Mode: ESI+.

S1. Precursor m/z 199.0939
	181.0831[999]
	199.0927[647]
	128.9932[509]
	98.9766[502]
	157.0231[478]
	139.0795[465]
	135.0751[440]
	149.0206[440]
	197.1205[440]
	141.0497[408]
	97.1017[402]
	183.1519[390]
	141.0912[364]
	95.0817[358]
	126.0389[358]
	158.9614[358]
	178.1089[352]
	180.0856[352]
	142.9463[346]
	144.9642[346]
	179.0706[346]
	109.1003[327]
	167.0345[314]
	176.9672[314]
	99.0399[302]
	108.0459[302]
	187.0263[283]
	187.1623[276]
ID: Ion formula probably C8H16NaO4+. This spectrum alone may not be enough to confirm it. Much of the strong signal is not assigned to this ion. tR 50 s.

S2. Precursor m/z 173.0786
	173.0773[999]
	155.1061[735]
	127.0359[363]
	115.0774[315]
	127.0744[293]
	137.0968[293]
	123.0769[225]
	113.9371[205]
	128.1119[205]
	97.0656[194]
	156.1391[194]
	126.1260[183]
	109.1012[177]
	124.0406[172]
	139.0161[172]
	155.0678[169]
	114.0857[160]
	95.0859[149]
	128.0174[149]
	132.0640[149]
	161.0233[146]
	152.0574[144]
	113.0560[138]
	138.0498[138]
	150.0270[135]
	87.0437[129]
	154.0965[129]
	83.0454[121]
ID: Ion formula probably C6H14NaO4+. This spectrum alone may not be enough to confirm it. Much of the strong signal is not assigned to this ion. tR 50 s.

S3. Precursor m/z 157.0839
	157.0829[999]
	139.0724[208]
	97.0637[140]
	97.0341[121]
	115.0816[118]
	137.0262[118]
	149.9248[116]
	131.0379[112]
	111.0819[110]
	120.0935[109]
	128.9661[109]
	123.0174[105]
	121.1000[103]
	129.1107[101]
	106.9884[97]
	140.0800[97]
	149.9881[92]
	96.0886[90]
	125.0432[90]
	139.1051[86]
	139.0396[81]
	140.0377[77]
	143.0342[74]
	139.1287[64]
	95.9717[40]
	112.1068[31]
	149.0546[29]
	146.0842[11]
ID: Ion formula probably C6H14NaO3+. Another ion of the same compound would help confirm this. tR 50 s.

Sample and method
Source: Homo sapiens
MS platform: maXis
Sample metadata: material: house floor surface swab
Study: Amazon urbanization skin and environmental samples
Keywords: Amazon, skin, environment, urbanization
MassIVE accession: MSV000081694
